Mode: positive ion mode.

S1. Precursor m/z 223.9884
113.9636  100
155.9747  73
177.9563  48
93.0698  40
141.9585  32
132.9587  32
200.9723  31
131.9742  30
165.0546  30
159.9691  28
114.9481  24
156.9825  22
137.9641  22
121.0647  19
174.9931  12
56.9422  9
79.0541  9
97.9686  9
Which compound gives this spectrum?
Reads as inorganic or metal-containing ion. Confidence 0.80. Observed at 9.7 min.

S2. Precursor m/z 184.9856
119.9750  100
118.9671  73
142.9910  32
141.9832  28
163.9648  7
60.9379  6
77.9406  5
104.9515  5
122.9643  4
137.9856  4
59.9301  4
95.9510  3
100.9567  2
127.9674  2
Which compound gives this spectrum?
Reads as inorganic or metal-containing ion. Confidence 0.80. Observed at 9.7 min.

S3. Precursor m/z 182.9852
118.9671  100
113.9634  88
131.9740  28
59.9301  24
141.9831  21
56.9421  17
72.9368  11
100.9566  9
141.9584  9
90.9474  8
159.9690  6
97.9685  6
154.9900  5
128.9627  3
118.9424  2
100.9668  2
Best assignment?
Reads as inorganic or metal-containing ion. Confidence 0.80. Observed at 9.7 min.

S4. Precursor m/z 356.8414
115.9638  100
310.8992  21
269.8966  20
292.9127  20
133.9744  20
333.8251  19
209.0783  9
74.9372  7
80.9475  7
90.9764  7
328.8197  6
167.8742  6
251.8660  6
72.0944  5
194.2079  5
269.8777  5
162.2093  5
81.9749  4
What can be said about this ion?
Reads as inorganic or metal-containing ion. Confidence 0.80. Observed at 9.7 min.

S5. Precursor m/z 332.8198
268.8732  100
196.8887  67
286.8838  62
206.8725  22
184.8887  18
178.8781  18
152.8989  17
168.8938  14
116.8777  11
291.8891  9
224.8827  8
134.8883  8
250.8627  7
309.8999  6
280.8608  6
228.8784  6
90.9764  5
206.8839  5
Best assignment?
Reads as inorganic or metal-containing ion. Confidence 0.80. Observed at 9.7 min.

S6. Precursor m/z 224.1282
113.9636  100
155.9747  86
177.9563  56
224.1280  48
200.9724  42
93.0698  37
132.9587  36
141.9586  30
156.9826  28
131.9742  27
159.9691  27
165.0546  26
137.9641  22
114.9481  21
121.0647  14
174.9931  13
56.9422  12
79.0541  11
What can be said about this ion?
Best ion formula, uncertain: C12H18NO3+. This spectrum alone may not be enough to confirm it. Much of the strong signal is not assigned to this ion. Observed at 9.7 min.

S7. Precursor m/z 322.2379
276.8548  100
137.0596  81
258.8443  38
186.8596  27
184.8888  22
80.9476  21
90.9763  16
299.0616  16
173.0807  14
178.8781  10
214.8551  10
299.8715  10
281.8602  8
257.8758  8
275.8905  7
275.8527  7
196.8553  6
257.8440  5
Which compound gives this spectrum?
Best ion formula, uncertain: C19H32NO3+. Much of the strong signal is not assigned to this ion. Observed at 9.8 min.

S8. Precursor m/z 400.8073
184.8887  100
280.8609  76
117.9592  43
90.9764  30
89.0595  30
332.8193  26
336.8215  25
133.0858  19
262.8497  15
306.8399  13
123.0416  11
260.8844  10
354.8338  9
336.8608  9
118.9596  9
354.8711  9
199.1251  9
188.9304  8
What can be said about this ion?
Reads as inorganic or metal-containing ion. Confidence 0.80. Observed at 9.8 min.

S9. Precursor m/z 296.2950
296.2944  100 = C19H38NO+ (precursor)
80.9475  45
90.9763  30
254.2838  29 = C17H36N+
69.0696  26 = C5H9+
60.0442  20 = C2H6NO+
83.0851  16 = C6H11+
97.1008  14 = C7H13+
57.0697  11 = C4H9+
111.1164  9 = C8H15+
71.0852  7 = C5H11+
85.1009  4 = C6H13+
255.8808  4
203.8812  4
125.1320  3 = C9H17+
88.9781  3
117.9591  3
244.2855  3
What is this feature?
Ion formula C19H38NO+; adduct and structure open. Confidence 1.00. Observed at 9.8 min.

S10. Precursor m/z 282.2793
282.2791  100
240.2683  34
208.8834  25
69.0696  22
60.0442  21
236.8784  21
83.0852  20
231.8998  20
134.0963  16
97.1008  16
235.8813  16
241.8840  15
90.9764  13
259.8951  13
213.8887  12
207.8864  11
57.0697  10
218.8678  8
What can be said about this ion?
Ion formula C18H36NO+; adduct and structure open. Observed at 9.8 min.

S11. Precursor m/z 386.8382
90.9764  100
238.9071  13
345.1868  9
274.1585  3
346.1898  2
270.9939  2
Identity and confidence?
Reads as inorganic or metal-containing ion. Confidence 0.80. Observed at 9.8 min.

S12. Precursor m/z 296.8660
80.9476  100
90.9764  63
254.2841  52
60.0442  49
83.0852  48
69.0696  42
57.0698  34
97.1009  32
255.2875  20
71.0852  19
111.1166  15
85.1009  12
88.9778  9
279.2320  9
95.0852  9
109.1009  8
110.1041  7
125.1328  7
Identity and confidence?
Fragments with one fitting formula: 95.0852 C7H11+, 85.1009 C6H13+, 83.0852 C6H11+, 71.0852 C5H11+, 69.0696 C5H9+, 60.0442 C2H6NO+, 57.0698 C4H9+. Observed at 9.8 min.

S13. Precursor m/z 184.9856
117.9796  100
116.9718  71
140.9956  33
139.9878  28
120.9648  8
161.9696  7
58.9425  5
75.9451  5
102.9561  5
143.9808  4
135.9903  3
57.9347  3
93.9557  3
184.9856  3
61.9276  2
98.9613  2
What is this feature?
Reads as inorganic or metal-containing ion. Confidence 0.80. Observed at 9.8 min.

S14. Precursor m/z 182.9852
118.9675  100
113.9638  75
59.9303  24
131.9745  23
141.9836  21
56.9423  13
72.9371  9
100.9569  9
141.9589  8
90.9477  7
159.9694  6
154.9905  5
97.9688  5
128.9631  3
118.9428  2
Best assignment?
Reads as inorganic or metal-containing ion. Confidence 0.80. Observed at 9.8 min.

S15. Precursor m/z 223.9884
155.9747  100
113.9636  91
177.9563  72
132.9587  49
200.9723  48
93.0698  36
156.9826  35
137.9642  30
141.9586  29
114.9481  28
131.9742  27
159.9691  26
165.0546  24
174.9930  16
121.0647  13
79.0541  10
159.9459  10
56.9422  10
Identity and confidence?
Reads as inorganic or metal-containing ion. Confidence 0.80. Observed at 9.8 min.

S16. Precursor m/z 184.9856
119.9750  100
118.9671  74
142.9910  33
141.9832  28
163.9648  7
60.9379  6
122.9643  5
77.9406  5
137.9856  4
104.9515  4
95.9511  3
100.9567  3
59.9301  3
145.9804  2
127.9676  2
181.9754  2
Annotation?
Reads as inorganic or metal-containing ion. Confidence 0.80. Observed at 9.8 min.

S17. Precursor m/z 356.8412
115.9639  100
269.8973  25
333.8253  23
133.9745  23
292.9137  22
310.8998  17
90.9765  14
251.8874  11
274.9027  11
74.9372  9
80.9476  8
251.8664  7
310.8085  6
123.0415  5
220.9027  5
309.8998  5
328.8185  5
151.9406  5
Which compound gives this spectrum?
Reads as inorganic or metal-containing ion. Confidence 0.80. Observed at 9.8 min.

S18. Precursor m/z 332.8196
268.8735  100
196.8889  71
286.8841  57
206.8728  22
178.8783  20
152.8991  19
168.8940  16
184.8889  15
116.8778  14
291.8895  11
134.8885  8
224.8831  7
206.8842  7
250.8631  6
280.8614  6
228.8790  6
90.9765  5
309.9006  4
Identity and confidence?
Reads as inorganic or metal-containing ion. Confidence 0.80. Observed at 9.8 min.

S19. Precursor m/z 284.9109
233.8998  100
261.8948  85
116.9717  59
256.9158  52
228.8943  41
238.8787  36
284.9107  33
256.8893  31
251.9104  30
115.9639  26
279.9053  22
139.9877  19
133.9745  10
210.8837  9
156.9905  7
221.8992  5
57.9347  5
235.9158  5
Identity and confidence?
Reads as inorganic or metal-containing ion. Confidence 0.80. Observed at 9.8 min.

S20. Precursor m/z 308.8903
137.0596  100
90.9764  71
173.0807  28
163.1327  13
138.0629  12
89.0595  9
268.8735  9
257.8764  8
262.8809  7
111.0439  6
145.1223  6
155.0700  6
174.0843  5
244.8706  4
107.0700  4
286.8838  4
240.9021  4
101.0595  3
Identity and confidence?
Fragments with one fitting formula: 89.0595 C4H9O2+. Observed at 9.8 min.

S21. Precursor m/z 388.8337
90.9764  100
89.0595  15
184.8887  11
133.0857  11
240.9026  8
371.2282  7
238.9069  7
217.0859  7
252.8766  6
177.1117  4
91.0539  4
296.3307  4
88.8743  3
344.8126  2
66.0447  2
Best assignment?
Reads as inorganic or metal-containing ion. Confidence 0.80. Observed at 9.8 min.

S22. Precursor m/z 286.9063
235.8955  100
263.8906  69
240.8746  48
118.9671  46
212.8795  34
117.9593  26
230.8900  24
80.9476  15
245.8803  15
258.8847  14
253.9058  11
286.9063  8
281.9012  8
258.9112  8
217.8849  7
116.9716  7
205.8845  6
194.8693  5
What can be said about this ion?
Reads as inorganic or metal-containing ion. Confidence 0.80. Observed at 9.9 min.

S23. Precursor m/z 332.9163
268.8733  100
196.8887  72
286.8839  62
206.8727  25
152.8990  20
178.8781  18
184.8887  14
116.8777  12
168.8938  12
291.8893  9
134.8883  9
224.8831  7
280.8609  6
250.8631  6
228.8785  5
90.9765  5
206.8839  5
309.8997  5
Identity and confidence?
Reads as inorganic or metal-containing ion. Confidence 0.80. Observed at 9.9 min.

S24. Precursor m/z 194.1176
135.0439  100 = C8H7O2+
194.1175  71 = C11H16NO2+ (precursor)
58.0650  19 = C3H8N+
107.0490  13 = C7H7O+
108.9608  4
149.0598  3
135.0914  3
Identity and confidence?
C11H16NO2+; most likely C11H16NO2 as [M]+. No structure assigned. Confidence 0.88. Observed at 9.9 min.
Ranked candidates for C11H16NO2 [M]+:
- (4-carboxyphenyl)methyl-trimethylazanium, C[N+](C)(C)Cc1ccc(C(=O)O)cc1 0.57
- (3-carboxyphenyl)methyl-trimethylazanium, C[N+](C)(C)Cc1cccc(C(=O)O)c1 0.06
- other 0.37

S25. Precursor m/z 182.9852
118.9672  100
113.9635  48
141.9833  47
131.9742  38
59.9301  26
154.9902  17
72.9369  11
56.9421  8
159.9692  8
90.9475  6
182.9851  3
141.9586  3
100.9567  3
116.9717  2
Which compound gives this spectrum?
Reads as inorganic or metal-containing ion. Confidence 0.80. Observed at 9.9 min.

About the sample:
Instrument: Orbitrap Fusion Lumos
Preparation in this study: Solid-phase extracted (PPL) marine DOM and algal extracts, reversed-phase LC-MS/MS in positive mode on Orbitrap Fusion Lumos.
Run details: run type: pooled QC; method: positive mode, MS2, Orbitrap Fusion Lumos
Study: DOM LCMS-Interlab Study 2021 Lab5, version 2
